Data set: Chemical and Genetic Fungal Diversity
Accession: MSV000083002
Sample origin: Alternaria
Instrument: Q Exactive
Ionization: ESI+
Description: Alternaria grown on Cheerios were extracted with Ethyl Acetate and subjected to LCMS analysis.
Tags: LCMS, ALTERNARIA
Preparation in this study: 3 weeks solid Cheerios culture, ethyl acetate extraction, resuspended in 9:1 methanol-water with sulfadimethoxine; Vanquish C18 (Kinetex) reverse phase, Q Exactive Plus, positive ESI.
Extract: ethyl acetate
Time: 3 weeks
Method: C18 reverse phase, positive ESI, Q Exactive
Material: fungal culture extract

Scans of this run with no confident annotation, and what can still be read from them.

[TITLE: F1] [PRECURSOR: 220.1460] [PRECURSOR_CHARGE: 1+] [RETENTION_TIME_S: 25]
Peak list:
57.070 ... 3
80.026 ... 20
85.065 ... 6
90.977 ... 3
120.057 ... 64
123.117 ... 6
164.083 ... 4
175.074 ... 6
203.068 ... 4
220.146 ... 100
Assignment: Likely formula C11H22ClNO ([M+H]+, ion C11H23ClNO+). (p = 0.76).
Chance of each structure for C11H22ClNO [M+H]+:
  CC1(C)CC(O)CC(C)(C)N1CCCl (in silico) 0.18
  other 0.82

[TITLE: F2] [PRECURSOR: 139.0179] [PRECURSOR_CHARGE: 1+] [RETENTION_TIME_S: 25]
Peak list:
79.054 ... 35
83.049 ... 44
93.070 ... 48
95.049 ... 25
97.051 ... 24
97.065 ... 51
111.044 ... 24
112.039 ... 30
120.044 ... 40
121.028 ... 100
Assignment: Unassigned.

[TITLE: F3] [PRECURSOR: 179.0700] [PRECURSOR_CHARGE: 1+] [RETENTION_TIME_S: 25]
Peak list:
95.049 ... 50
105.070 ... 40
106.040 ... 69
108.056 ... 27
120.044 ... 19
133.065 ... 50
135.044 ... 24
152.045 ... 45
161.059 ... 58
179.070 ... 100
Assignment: Mass differences fit H2O to 161.059, CH2O2 to 133.065, C2H2O3 to 105.070. Likely formula C10H10O3 ([M+H]+, ion C10H11O3+). (p = 0.90)

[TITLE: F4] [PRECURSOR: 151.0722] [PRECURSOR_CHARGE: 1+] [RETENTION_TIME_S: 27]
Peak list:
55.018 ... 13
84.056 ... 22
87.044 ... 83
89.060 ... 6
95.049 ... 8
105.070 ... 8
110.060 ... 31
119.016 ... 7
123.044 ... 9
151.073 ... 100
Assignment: Best ion formula, uncertain: C7H12NaO2+. Another ion of the same compound would help confirm this. (p = 0.77)

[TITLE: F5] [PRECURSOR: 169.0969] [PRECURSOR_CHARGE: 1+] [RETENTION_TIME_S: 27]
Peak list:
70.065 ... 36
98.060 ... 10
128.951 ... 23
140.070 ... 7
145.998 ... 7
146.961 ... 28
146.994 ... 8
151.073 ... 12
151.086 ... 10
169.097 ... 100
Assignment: Mass differences fit H2O to 151.086. [M+H]+ of C8H12N2O2; best candidate, uncertain: Cyclo(-Ala-Pro), CC1N=C(O)C2CCCN2C1=O.

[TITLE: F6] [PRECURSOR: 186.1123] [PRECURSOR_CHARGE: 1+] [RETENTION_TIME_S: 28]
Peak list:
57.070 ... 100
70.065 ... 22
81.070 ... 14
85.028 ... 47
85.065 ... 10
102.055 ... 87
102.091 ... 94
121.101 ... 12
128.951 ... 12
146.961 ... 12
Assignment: Mass differences fit C5H7NO3 to 57.070. Likely formula C9H15NO3 ([M+H]+, ion C9H16NO3+). (p = 0.83).
Chance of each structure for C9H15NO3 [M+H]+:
  CC(=O)CC(=O)NC(=O)CC(C)C (in silico) 0.07
  2-methyl-N-(3-oxobutanoyl)butanamide, CCC(C)C(=O)NC(=O)CC(C)=O 0.06
  N-(3-oxobutanoyl)pentanamide, CCCCC(=O)NC(=O)CC(C)=O 0.04
  other 0.83

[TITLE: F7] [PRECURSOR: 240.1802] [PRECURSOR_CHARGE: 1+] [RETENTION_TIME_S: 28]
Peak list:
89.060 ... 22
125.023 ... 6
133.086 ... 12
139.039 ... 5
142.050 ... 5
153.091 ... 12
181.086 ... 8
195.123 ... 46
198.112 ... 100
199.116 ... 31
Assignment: Mass differences fit C2H7N to 195.123. Best ion formula, uncertain: C10H26NO5+. A better scan would help confirm this. Some main peaks are unassigned, so the spectrum may be mixed.

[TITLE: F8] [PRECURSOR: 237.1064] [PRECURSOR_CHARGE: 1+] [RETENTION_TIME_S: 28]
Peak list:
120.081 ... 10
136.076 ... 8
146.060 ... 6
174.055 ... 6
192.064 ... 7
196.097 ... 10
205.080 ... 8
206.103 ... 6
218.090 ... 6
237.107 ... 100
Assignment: Mass differences fit CH4O to 205.080. Low-mass fragments fit 136.076 C8H10NO+, 120.081 C8H10N+.

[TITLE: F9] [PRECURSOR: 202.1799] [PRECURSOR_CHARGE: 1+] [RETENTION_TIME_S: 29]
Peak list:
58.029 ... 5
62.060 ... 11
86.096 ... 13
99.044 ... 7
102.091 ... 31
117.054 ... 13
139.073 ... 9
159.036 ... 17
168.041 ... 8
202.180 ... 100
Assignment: Likely formula C11H23NO2 ([M+H]+, ion C11H24NO2+). (p = 0.75).
Chance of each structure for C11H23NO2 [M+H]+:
  4-Hydroxy-1-(2-hydroxyethyl)-2,2,6,6-tetramethylpiperidine, CC1(C)CC(O)CC(C)(C)N1CCO 0.15
  other 0.85

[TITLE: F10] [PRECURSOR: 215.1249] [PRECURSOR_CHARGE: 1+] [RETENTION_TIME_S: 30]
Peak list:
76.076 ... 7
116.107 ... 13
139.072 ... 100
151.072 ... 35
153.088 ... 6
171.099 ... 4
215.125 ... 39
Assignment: [M+H]+ of C7H14N6O2; best candidate, uncertain: 2-N,4-N-bis(methoxymethyl)-1,3,5-triazine-2,4,6-triamine, COCNc1nc(N)nc(NCOC)n1. (p = 0.67).
Chance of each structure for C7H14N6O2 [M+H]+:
  2-N,4-N-bis(methoxymethyl)-1,3,5-triazine-2,4,6-triamine, COCNc1nc(N)nc(NCOC)n1 0.67
  2-N,2-N-bis(methoxymethyl)-1,3,5-triazine-2,4,6-triamine, COCN(COC)c1nc(N)nc(N)n1 0.10
  other 0.23

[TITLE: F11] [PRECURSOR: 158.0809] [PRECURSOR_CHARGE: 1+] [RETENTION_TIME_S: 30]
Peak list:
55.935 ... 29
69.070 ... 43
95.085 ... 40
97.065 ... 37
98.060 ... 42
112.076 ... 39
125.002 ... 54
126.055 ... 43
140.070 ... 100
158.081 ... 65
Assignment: Mass differences fit H2O to 140.070, CH4O to 126.055, CH2O2 to 112.076, C2H4O2 to 98.060. Likely formula C7H11NO3 ([M+H]+, ion C7H12NO3+). (p = 0.82)

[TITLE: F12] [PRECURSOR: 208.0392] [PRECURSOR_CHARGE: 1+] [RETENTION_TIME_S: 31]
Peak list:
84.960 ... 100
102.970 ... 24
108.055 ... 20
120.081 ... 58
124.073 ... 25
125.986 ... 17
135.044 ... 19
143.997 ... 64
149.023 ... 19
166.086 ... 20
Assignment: Unknown.

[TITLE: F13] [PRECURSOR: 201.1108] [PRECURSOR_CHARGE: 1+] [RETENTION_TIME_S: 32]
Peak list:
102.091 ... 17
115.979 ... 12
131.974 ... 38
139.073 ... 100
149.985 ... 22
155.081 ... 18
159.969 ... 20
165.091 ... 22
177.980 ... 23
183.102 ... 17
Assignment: Mass differences fit 2 H2O to 165.091. Composition C10H17O4+; not identified further. A better scan would help confirm this. Some main peaks are unassigned, so the spectrum may be mixed.

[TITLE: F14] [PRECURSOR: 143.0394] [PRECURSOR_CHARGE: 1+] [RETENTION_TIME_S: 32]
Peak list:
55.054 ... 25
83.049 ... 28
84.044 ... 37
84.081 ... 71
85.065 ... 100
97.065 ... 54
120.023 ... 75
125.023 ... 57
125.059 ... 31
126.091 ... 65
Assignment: Low-mass fragments fit 97.065 C6H9O+, 84.044 C4H6NO+, 83.049 C5H7O+.

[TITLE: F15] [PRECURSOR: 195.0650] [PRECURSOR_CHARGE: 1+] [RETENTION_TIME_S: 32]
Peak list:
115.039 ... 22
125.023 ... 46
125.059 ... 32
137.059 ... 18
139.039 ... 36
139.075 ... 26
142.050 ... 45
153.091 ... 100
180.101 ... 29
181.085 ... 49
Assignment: Likely formula C10H10O4 ([M+H]+, ion C10H11O4+). Some main peaks are unassigned, so the spectrum may be mixed.
